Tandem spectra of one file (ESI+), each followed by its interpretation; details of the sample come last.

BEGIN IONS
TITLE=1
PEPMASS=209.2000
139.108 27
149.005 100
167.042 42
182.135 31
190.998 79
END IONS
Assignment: Likely siloxane background ion. A better scan would help confirm this. Observed at 32.6 min.

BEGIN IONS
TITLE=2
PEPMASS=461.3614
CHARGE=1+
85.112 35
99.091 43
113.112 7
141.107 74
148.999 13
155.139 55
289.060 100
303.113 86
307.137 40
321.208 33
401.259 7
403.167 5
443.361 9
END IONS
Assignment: Tentative composition C29H49O4+. A better scan would help confirm this. Much of the strong signal is not assigned to this ion. Observed at 32.7 min.

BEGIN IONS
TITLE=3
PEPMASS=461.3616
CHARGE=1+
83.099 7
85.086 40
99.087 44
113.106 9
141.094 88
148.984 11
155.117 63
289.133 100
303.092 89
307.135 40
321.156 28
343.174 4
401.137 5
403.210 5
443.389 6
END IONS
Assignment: Tentative composition C29H49O4+. A better scan would help confirm this. Much of the strong signal is not assigned to this ion. Observed at 32.8 min.

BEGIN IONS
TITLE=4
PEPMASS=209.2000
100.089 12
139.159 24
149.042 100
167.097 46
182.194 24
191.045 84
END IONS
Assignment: Tentative composition C13H25N2+. A better scan would help confirm this. Much of the strong signal is not assigned to this ion. Observed at 33.2 min.

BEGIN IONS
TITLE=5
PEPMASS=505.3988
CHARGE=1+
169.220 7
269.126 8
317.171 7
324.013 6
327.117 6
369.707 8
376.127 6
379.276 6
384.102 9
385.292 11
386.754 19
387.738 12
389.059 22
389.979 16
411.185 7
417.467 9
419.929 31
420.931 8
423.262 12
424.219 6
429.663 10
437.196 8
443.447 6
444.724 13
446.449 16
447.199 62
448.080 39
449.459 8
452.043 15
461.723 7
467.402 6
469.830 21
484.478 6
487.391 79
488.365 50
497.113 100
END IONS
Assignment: Tentative composition C30H53N2O4+. Observed at 33.2 min.

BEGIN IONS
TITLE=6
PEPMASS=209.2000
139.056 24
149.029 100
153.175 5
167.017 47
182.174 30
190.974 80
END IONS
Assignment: Tentative composition C13H25N2+. A better scan would help confirm this. Much of the strong signal is not assigned to this ion. Observed at 33.3 min.

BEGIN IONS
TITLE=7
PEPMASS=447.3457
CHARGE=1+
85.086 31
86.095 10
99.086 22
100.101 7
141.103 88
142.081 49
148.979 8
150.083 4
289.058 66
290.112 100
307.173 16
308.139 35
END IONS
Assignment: Tentative composition C28H47O4+. A better scan would help confirm this. Much of the strong signal is not assigned to this ion. Observed at 33.5 min.

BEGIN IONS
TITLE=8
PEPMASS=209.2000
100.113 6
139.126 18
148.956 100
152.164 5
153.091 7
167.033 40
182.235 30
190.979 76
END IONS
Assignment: Likely siloxane background ion. A better scan would help confirm this. Observed at 33.7 min.

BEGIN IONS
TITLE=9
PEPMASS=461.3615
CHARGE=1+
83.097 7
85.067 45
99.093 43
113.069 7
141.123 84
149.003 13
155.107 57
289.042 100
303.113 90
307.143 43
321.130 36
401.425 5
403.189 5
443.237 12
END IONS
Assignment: Small ions: 155.107 C9H15O2+, 99.093 C5H11N2+. No confident formula. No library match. Observed at 33.7 min.

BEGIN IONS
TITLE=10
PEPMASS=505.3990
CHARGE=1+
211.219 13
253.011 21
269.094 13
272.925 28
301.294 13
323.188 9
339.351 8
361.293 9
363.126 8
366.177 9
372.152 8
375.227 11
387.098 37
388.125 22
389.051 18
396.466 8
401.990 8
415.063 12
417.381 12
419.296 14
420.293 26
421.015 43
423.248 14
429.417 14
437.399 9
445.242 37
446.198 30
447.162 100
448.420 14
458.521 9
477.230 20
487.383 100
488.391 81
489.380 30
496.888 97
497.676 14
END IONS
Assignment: Tentative composition C30H53N2O4+. Much of the strong signal is not assigned to this ion. Observed at 33.7 min.

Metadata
Mass spectrometer: LTQ Velos ETD
Study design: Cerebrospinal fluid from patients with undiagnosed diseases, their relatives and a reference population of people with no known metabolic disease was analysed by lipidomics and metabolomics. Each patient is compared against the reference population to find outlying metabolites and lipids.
Run type: pooled QC
Method: LC-MS/MS lipidomics, positive mode
Data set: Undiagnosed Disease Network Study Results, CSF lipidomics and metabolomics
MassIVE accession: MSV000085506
